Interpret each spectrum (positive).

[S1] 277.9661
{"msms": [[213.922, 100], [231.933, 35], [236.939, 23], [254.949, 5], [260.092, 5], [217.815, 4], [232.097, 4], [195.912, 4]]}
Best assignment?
Likely inorganic or metal-containing ion. It comes off at 8.4 min.

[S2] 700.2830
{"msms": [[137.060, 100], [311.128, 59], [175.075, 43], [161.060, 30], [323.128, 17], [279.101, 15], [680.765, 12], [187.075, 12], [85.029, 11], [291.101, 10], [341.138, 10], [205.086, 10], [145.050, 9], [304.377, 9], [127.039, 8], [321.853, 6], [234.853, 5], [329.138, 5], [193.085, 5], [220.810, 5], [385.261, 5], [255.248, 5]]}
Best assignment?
[M+NH4]+ of C32H42O16; a weak lead is COc1cc(C2Oc3c(OC)cc(C=CCOC4OC(CO)C(O)C(O)C4O)cc3C2CO)ccc1OC1OC(CO)C(O)C(O)C1O or something close to it. Class: 2-arylbenzofuran flavonoids. It comes off at 8.5 min.
Peaks:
85.029: C4H5O2+
127.039: C6H7O3+
137.060: C8H9O2+
145.050: C6H9O4+
161.060: C10H9O2+
175.075: C11H11O2+
187.075: C12H11O2+
193.085: C11H13O3+
205.086: C12H13O3+
279.101: C18H15O3+
291.101: C19H15O3+
311.128: C19H19O4+
323.128: C20H19O4+
329.138: C19H21O5+
341.138: C20H21O5+
385.261: C21H37O6+

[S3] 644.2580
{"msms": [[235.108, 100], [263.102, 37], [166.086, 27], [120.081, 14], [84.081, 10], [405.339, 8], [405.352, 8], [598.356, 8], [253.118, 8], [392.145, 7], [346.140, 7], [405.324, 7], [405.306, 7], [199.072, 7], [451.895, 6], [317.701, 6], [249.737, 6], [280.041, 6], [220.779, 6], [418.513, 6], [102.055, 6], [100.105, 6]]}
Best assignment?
Ion formula probably C30H38N5O11+. It comes off at 8.5 min.
Peaks:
84.081: C5H10N+
102.055: C4H8NO2+
120.081: C8H10N+
166.086: C9H12NO2+
199.072: C8H11N2O4+
235.108: C12H15N2O3+
253.118: C12H17N2O4+
263.102: C13H15N2O4+
346.140: C17H20N3O5+
392.145: C18H22N3O7+

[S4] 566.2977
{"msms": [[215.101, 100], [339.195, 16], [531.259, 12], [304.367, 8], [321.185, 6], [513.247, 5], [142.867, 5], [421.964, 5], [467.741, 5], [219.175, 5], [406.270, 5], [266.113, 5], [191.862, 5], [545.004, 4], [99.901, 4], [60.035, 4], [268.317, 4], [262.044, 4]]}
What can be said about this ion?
Ion formula probably C29H44NO10+. This ion alone may not settle the call. Much of the strong signal is not assigned to this ion. It comes off at 8.5 min.

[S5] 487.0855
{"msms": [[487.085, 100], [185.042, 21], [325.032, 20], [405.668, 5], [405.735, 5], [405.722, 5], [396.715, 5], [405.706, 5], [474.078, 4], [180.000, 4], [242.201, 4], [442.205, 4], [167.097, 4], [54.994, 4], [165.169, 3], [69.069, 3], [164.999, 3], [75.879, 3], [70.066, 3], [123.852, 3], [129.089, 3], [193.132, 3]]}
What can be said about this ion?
Mass differences fit C6H10O5 to 325.032. Fragments with one fitting formula: 70.066 C4H8N+. Often a marker: 70.066 (proline immonium); isomers are possible. It comes off at 8.5 min.

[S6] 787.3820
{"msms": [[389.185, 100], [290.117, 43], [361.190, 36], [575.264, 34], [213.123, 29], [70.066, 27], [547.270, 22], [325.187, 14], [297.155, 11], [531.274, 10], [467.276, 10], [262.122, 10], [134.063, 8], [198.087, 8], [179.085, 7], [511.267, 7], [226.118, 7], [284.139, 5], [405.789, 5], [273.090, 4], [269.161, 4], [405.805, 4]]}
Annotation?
Ion formula probably C37H55N8O9S+. It comes off at 8.5 min.
Peaks:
70.066: C4H8N+
134.063: C5H12NOS+
179.085: C6H15N2O2S+
198.087: C8H12N3O3+
213.123: C10H17N2O3+
226.118: C10H16N3O3+

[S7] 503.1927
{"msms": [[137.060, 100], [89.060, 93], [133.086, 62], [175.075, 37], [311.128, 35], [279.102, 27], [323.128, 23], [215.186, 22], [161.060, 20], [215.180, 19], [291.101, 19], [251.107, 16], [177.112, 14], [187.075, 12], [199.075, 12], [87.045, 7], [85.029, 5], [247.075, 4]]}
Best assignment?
The ion is C26H31O10+. It comes off at 8.6 min.
Peaks:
85.029: C4H5O2+
87.045: C4H7O2+
89.060: C4H9O2+
133.086: C6H13O3+
137.060: C8H9O2+
161.060: C10H9O2+
175.075: C11H11O2+
177.112: C8H17O4+
187.075: C12H11O2+
199.075: C13H11O2+
215.180: C16H23+
247.075: C17H11O2+
251.107: C17H15O2+
279.102: C18H15O3+
291.101: C19H15O3+
311.128: C19H19O4+
323.128: C20H19O4+
Possible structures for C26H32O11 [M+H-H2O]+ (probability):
Dehydrodiconiferyl alcohol 4-O-beta-D-glucopyranoside, COc1cc(C2Oc3c(OC)cc(C=CCO)cc3C2CO)ccc1OC1OC(CO)C(O)C(O)C1O, p=0.29
other, p=0.71

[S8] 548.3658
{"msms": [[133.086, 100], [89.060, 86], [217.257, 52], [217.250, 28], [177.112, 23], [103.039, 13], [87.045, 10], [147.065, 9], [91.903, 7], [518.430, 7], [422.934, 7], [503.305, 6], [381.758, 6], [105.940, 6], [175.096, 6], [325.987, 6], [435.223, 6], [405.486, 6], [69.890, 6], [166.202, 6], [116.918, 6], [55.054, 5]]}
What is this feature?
Fragments with one fitting formula: 103.039 C4H7O3+, 89.060 C4H9O2+, 87.045 C4H7O2+, 55.054 C4H7+. Often a marker: 89.060 (polyethylene glycol unit); isomers are possible. It comes off at 8.6 min.

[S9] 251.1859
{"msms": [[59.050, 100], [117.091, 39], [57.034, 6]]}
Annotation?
Tentatively Tetrapropylene glycol, CC(O)COC(C)COC(C)COC(C)CO (C12H26O5, [M+H]+). Class: Organooxygen compounds. It comes off at 8.6 min.
Peaks:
57.034: C3H5O+
59.050: C3H7O+
117.091: C6H13O2+
Possible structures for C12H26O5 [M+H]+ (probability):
Tetrapropylene glycol, CC(O)COC(C)COC(C)COC(C)CO, p=0.52
CC(O)COCC(C)OC(C)COCC(C)O, p=0.07
1-[2-[2-(2-hydroxypropoxy)propoxy]propoxy]propan-2-ol, CC(O)COCC(C)OCC(C)OCC(C)O, p=0.06
3-[3-[3-(3-hydroxypropoxy)propoxy]propoxy]propan-1-ol, OCCCOCCCOCCCOCCCO, p=0.04
other, p=0.31

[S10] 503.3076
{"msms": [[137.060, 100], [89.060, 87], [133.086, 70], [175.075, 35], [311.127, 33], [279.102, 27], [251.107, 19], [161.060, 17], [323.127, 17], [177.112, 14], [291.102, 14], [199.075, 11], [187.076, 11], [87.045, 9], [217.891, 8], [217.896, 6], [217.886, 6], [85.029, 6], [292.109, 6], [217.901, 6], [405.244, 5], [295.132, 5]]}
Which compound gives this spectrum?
[M+H]+ of C22H46O12, probably undecaethylene glycol, OCCOCCOCCOCCOCCOCCOCCOCCOCCOCCOCCO. Class: Organooxygen compounds. It comes off at 8.6 min.
Peaks:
85.029: C4H5O2+
87.045: C4H7O2+
89.060: C4H9O2+
133.086: C6H13O3+
137.060: C8H9O2+
161.060: C10H9O2+
175.075: C11H11O2+
177.112: C8H17O4+
187.076: C12H11O2+
199.075: C13H11O2+
251.107: C17H15O2+
Possible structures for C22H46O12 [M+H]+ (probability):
undecaethylene glycol, OCCOCCOCCOCCOCCOCCOCCOCCOCCOCCOCCO, p=0.83
other, p=0.17

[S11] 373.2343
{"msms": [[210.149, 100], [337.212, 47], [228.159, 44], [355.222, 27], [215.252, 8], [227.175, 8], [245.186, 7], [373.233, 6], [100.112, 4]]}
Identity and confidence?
Tentatively O=C(O)CCCCC(=O)NCCCCCCNC(=O)CCCCC(=O)O (C18H32N2O6, [M+H]+). It comes off at 8.6 min.
Peaks:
100.112: C6H14N+
210.149: C12H20NO2+
227.175: C12H23N2O2+
228.159: C12H22NO3+
245.186: C12H25N2O3+
337.212: C18H29N2O4+ loss of 2 H2O
355.222: C18H31N2O5+ loss of H2O
373.233: C18H33N2O6+ precursor
Possible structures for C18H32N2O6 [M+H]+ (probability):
O=C(O)CCCCC(=O)NCCCCCCNC(=O)CCCCC(=O)O, p=0.68
CC1(C)OC(=O)N(CCCCCCN2C(=O)OC(C)(C)C2(C)O)C1(C)O, p=0.04
other, p=0.28

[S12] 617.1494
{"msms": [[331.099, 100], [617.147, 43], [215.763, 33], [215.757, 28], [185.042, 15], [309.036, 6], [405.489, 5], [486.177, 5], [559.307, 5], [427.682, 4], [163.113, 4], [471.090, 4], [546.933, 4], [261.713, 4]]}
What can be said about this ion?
[M+Na]+ of C27H30O15; a weak lead is kaempferol-3-O-rutinoside, CC1OC(OCC2OC(Oc3c(-c4ccc(O)cc4)oc4cc(O)cc(O)c4c3=O)C(O)C(O)C2O)C(O)C(O)C1O or something close to it. Class: Flavonoids. It comes off at 8.6 min.
Peaks:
185.042: C6H10NaO5+
309.036: C15H10NaO6+
331.099: C12H20NaO9+
471.090: C21H20NaO11+
617.147: C27H30NaO15+ precursor
Possible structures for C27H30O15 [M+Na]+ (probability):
kaempferol-3-O-rutinoside, CC1OC(OCC2OC(Oc3c(-c4ccc(O)cc4)oc4cc(O)cc(O)c4c3=O)C(O)C(O)C2O)C(O)C(O)C1O, p=0.58
Datiscetin-3-O-rutinoside, CC1OC(OCC2OC(Oc3c(-c4ccccc4O)oc4cc(O)cc(O)c4c3=O)C(O)C(O)C2O)C(O)C(O)C1O, p=0.04
other, p=0.38

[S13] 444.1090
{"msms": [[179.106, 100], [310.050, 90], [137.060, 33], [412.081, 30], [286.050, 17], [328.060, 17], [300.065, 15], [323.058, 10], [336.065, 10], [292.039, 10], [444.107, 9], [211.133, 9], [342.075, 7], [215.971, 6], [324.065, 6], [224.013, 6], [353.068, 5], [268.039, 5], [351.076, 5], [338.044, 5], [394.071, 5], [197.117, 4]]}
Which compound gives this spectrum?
Candidate ion formulas, none certain: C17H22N3O9S+ 0.13. It comes off at 8.6 min.

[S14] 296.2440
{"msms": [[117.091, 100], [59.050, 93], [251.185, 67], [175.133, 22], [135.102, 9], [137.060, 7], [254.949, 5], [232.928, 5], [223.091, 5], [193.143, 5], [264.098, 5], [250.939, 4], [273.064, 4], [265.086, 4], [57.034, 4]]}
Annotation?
Ion formula probably C14H34NO5+. It comes off at 8.6 min.
Peaks:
57.034: C3H5O+
59.050: C3H7O+
117.091: C6H13O2+
135.102: C6H15O3+
193.143: C9H21O4+
251.185: C12H27O5+ loss of C2H7N
Possible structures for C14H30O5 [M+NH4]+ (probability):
CCOCC(C)OCC(C)OCC(C)OCC(C)O, p=0.27
2-[2-[2-(2-ethoxypropoxy)propoxy]propoxy]propan-1-ol, CCOC(C)COC(C)COC(C)COC(C)CO, p=0.08
CCOCCCOCCCOCCCOCCCO (in silico), p=0.03
other, p=0.62

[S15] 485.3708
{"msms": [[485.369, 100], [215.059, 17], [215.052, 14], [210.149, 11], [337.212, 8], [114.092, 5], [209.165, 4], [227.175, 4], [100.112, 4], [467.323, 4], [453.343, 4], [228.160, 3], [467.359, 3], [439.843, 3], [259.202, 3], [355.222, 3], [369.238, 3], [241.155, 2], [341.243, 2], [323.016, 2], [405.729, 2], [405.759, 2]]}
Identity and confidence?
Mass differences fit H2O to 467.359. Fragments with one fitting formula: 114.092 C6H12NO+, 100.112 C6H14N+. It comes off at 8.7 min.

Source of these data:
Organism: Euploea core
Instrument: Q Exactive
Study design: Untargeted metabolomics of a gut segment (midgut, MG1) from the butterfly Euploea core.
Dataset: Euploeacore ECMG1gutsegment untargeted mzxml
Keywords: euploea core
MassIVE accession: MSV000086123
